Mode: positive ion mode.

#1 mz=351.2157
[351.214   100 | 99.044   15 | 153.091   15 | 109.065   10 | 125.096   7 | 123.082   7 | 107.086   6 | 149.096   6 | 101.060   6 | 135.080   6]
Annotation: Fragments with one fitting formula: 149.096 C10H13O+, 109.065 C7H9O+, 107.086 C8H11+, 101.060 C5H9O2+, 99.044 C5H7O2+. Tentative formulas, best first: C20H31O5+ (81% of fragment height). RT 198 s.

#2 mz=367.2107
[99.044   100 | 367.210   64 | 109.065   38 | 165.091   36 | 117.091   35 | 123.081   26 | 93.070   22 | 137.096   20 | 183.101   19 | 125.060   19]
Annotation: Ion formula C20H31O6+; adduct and structure open. A better scan would help confirm this. RT 201 s.
Annotated peaks: 93.070 C7H9+; 99.044 C5H7O2+; 109.065 C7H9O+; 117.091 C6H13O2+; 125.060 C7H9O2+; 137.096 C9H13O+; 165.091 C10H13O2+; 183.101 C10H15O3+; 367.210 C20H31O6+ precursor

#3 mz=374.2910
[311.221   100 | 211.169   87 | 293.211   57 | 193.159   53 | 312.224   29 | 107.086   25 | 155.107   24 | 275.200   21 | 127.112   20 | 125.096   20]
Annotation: Ion formula probably C20H40NO5+. A better scan would help confirm this. RT 201 s.
Annotated peaks: 107.086 C8H11+; 127.112 C8H15O+; 155.107 C9H15O2+; 193.159 C13H21O+; 211.169 C13H23O2+; 275.200 C18H27O2+; 293.211 C18H29O3+; 311.221 C18H31O4+

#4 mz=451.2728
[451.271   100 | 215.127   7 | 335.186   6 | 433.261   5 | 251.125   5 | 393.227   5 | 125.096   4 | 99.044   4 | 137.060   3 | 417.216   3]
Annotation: Fragments with one fitting formula: 137.060 C8H9O2+, 99.044 C5H7O2+. RT 203 s.

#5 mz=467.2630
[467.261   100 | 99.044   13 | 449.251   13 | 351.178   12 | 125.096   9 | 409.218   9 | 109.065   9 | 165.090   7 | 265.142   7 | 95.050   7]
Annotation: Ion formula probably C23H40NaO8+. A better scan would help confirm this. RT 204 s.
Annotated peaks: 95.050 C6H7O+; 99.044 C5H7O2+; 109.065 C7H9O+; 165.090 C10H13O2+; 265.142 C13H22NaO4+; 351.178 C17H28NaO6+; 449.251 C23H38NaO7+; 467.261 C23H40NaO8+ precursor

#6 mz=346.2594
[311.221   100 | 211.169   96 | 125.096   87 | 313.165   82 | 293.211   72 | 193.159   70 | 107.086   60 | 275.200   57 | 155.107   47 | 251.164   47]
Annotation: Ion formula probably C18H36NO5+. RT 204 s.
Annotated peaks: 107.086 C8H11+; 155.107 C9H15O2+; 211.169 C13H23O2+; 251.164 C15H23O3+; 275.200 C18H27O2+; 293.211 C18H29O3+

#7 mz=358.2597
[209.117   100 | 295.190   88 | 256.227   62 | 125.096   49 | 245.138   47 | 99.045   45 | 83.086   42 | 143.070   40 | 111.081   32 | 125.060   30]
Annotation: Ion formula probably C19H36NO5+. A better scan would help confirm this. RT 205 s.
Annotated peaks: 83.086 C6H11+; 99.045 C5H7O2+; 111.081 C7H11O+; 125.060 C7H9O2+; 143.070 C7H11O3+; 245.138 C12H21O5+; 256.227 C15H30NO2+; 295.190 C17H27O4+

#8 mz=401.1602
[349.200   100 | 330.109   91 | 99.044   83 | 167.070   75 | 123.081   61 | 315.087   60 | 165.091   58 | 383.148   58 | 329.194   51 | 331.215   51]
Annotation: Ion formula probably C22H25O7+. RT 205 s.
Annotated peaks: 99.044 C5H7O2+; 165.091 C10H13O2+; 167.070 C9H11O3+; 315.087 C17H15O6+; 330.109 C18H18O6+•; 383.148 C22H23O6+

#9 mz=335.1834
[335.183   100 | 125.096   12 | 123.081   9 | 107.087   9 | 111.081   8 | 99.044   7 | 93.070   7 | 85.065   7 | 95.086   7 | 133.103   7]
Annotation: C17H28NaO5+; most likely C17H28O5 as [M+Na]+. No structure assigned. A better scan would help confirm this. RT 206 s.
Annotated peaks: 85.065 C5H9O+; 93.070 C7H9+; 95.086 C7H11+; 99.044 C5H7O2+; 111.081 C7H11O+; 335.183 C17H28NaO5+ precursor

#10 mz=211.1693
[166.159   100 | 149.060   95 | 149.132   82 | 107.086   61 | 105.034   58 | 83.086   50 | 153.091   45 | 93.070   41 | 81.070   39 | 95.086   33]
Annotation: C13H23O2+; most likely C13H22O2 as [M+H]+. No structure assigned. RT 207 s.
Annotated peaks: 81.070 C6H9+; 83.086 C6H11+; 93.070 C7H9+; 95.086 C7H11+; 107.086 C8H11+; 149.132 C11H17+; 153.091 C9H13O2+

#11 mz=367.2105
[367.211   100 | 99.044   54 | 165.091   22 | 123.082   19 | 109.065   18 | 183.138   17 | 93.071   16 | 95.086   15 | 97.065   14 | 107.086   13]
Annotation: C20H31O6+; most likely C20H30O6 as [M+H]+. No structure assigned. RT 208 s.
Annotated peaks: 95.086 C7H11+; 97.065 C6H9O+; 99.044 C5H7O2+; 107.086 C8H11+; 109.065 C7H9O+; 165.091 C10H13O2+; 183.138 C11H19O2+; 367.211 C20H31O6+ precursor

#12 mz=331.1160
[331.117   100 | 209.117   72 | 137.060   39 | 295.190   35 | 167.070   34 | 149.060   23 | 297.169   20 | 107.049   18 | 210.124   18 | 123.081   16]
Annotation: Fragments with one fitting formula: 107.049 C7H7O+. RT 208 s.

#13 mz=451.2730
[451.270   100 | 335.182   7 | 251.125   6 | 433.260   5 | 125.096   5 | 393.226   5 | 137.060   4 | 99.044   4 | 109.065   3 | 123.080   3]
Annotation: Fragments with one fitting formula: 137.060 C8H9O2+, 109.065 C7H9O+, 99.044 C5H7O2+. RT 209 s.

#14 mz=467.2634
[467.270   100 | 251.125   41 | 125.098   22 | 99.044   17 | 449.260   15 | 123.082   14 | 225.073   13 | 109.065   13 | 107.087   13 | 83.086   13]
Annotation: Fragments with one fitting formula: 109.065 C7H9O+, 99.044 C5H7O2+. RT 210 s.

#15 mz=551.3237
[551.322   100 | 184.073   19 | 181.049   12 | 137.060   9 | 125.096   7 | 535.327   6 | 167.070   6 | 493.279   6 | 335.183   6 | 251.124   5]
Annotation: Unknown. RT 211 s.

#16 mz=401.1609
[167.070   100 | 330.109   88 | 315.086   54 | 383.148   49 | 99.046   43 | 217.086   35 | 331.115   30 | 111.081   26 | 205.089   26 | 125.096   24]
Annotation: Fragments with one fitting formula: 111.081 C7H11O+. RT 211 s.

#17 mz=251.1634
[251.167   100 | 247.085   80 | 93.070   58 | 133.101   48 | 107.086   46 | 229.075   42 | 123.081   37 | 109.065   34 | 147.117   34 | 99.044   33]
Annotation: Fragments with one fitting formula: 147.117 C11H15+, 133.101 C10H13+, 109.065 C7H9O+, 107.086 C8H11+, 99.044 C5H7O2+, 93.070 C7H9+. RT 211 s.

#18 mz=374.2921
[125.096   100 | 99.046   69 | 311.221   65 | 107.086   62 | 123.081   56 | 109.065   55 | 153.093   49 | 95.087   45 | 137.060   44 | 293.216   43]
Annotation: Fragments with one fitting formula: 109.065 C7H9O+, 107.086 C8H11+. RT 213 s.

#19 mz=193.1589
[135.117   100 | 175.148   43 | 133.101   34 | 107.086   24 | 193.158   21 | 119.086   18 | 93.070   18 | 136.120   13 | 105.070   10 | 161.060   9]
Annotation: C13H21O+; most likely C13H20O as [M+H]+. No structure assigned. RT 213 s.
Annotated peaks: 93.070 C7H9+; 105.070 C8H9+; 107.086 C8H11+; 119.086 C9H11+; 133.101 C10H13+; 135.117 C10H15+; 175.148 C13H19+; 193.158 C13H21O+ precursor
Ranked candidates for C13H20O [M+H]+: Ionone, CC(=O)C=CC1C(C)=CCCC1(C)C (10%); 1-(3-methyl-6-prop-1-en-2-ylcyclohex-2-en-1-yl)propan-2-one, C=C(C)C1CCC(C)=CC1CC(C)=O (5%); pseudoionone, CC(=O)C=CC=C(C)CCC=C(C)C (4%); other (81%)

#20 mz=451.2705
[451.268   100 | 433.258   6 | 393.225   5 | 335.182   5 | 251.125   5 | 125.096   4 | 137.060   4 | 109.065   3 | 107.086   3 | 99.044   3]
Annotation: Fragments with one fitting formula: 109.065 C7H9O+, 107.086 C8H11+, 99.044 C5H7O2+. RT 214 s.

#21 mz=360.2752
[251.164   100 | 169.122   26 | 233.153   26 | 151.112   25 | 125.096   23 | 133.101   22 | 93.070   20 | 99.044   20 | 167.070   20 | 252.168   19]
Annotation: Ion formula probably C19H38NO5+. This ion alone may not settle the call. RT 215 s.
Annotated peaks: 93.070 C7H9+; 99.044 C5H7O2+; 133.101 C10H13+; 151.112 C10H15O+; 167.070 C9H11O3+; 169.122 C10H17O2+

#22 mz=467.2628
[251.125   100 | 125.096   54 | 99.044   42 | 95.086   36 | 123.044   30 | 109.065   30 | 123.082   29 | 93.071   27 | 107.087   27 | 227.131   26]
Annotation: Fragments with one fitting formula: 123.044 C7H7O2+, 109.065 C7H9O+, 99.044 C5H7O2+, 95.086 C7H11+. RT 216 s.

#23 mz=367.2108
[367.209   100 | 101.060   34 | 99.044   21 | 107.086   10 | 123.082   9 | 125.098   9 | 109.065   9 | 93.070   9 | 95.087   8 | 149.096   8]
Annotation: Tentative formulas, best first: C20H31O6+ (72% of fragment height). The first would be C20H30O6 as [M+H]+. Under C20H31O6+: assigned ions: 149.096 C10H13O+, 109.065 C7H9O+, 107.086 C8H11+, 101.060 C5H9O2+, 99.044 C5H7O2+, 93.070 C7H9+. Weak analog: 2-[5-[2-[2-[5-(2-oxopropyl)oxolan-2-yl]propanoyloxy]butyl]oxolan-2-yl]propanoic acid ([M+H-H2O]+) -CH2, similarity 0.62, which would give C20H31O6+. RT 216 s.

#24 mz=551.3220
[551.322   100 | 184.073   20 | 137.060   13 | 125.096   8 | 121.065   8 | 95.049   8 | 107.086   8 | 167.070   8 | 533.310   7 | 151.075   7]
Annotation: Fragments with one fitting formula: 121.065 C8H9O+, 107.086 C8H11+, 95.049 C6H7O+. RT 217 s.

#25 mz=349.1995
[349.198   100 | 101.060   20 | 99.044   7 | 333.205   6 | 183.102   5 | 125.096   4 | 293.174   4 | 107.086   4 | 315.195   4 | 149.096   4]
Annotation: Fragments with one fitting formula: 149.096 C10H13O+, 107.086 C8H11+, 101.060 C5H9O2+, 99.044 C5H7O2+. RT 221 s.

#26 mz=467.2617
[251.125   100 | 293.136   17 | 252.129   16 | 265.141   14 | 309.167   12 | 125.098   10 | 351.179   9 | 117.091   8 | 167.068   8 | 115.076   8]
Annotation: Fragments with one fitting formula: 117.091 C6H13O2+, 115.076 C6H11O2+. RT 222 s.

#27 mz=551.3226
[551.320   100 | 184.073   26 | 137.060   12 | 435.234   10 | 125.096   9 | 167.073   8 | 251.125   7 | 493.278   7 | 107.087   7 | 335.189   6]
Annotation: Not annotated. RT 224 s.

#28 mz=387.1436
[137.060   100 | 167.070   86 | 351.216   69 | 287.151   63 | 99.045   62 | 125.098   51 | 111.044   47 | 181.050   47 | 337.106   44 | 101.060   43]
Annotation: Fragments with one fitting formula: 111.044 C6H7O2+, 101.060 C5H9O2+, 99.045 C5H7O2+. RT 224 s.

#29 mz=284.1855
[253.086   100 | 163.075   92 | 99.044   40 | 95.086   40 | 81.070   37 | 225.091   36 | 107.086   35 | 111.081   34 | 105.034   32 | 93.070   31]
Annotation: C15H26NO4+; most likely C15H22O4 as [M+NH4]+. No structure assigned. RT 225 s.
Annotated peaks: 81.070 C6H9+; 93.070 C7H9+; 95.086 C7H11+; 99.044 C5H7O2+; 105.034 C7H5O+; 107.086 C8H11+; 111.081 C7H11O+

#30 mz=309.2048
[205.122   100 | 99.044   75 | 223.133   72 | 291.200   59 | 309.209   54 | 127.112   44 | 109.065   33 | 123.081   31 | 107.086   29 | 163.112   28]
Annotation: Fragments with one fitting formula: 163.112 C11H15O+, 127.112 C8H15O+, 109.065 C7H9O+, 107.086 C8H11+, 99.044 C5H7O2+. Tentative formulas, best first: C18H29O4+ (89% of fragment height). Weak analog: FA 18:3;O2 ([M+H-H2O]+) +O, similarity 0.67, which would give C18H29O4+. RT 225 s.

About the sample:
Listed for the study as a whole: Homo sapiens, environmental samples
Mass spectrometer: Orbitrap (Q-Exactive)
Preparation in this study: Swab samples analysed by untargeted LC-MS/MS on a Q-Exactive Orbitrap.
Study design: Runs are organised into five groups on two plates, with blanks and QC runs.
Sample metadata: material: swab
Accession: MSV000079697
